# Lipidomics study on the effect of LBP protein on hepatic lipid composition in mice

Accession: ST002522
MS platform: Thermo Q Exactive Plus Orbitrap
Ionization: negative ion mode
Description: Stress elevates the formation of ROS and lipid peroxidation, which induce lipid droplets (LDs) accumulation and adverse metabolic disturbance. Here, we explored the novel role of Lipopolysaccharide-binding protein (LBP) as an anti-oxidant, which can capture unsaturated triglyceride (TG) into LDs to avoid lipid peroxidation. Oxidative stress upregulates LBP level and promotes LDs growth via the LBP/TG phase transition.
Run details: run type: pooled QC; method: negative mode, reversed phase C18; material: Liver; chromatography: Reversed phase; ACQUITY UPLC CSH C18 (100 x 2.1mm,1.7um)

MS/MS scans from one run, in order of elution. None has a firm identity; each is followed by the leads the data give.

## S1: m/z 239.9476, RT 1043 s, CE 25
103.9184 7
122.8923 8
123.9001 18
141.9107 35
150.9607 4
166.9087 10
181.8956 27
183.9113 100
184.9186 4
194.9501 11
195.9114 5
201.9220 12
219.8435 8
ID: Likely inorganic or metal-containing ion. The spectrum may be mixed.

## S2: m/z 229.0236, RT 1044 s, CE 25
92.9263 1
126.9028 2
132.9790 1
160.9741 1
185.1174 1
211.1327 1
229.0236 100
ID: Likely inorganic or metal-containing ion.

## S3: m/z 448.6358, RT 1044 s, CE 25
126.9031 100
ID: Likely inorganic or metal-containing ion.

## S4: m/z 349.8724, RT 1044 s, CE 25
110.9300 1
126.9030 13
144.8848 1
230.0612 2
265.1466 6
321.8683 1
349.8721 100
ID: Likely inorganic or metal-containing ion. This scan alone may not settle the call.

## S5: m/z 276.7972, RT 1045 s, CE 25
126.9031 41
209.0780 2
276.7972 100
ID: Likely inorganic or metal-containing ion.

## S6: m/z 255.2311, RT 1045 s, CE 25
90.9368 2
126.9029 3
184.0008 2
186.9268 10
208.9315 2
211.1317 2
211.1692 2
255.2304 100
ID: Tentative composition C16H31O2-. This scan alone may not settle the call.

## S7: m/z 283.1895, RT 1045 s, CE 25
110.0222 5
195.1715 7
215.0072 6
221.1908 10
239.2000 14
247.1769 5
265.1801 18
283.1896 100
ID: The ion is C16H27O4-. This scan alone may not settle the call.

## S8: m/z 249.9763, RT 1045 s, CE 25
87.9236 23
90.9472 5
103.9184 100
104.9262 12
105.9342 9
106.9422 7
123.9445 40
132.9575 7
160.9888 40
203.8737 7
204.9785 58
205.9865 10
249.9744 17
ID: Likely inorganic or metal-containing ion.

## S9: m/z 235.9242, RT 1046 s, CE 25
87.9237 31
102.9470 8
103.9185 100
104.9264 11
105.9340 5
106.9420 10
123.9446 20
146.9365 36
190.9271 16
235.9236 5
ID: Likely inorganic or metal-containing ion.

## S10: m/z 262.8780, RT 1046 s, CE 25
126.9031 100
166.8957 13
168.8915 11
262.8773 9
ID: Likely inorganic or metal-containing ion. The spectrum may be mixed.

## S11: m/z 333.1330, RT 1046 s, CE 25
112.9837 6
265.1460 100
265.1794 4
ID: Tentatively Dodecyl sulfate, CCCCCCCCCCCCOS(=O)(=O)O or a related isomer (C12H26O4S, [M-H+HCOONa]-). This ion alone may not settle the call.
Fragment ions: 265.1460 = C12H25O4S- (CHNaO2 lost)

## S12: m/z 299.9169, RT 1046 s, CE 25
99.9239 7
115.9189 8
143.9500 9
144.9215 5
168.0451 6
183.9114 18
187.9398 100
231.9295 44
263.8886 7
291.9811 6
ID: Likely inorganic or metal-containing ion.

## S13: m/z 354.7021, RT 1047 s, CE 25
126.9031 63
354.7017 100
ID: Likely inorganic or metal-containing ion. This scan alone may not settle the call.

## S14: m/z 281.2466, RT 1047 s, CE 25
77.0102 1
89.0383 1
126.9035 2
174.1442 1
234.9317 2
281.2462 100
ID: Tentative composition C18H33O2-. May be an in-source fragment.

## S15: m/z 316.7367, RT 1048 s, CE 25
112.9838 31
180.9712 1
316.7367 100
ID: Likely inorganic or metal-containing ion. The spectrum may be mixed.
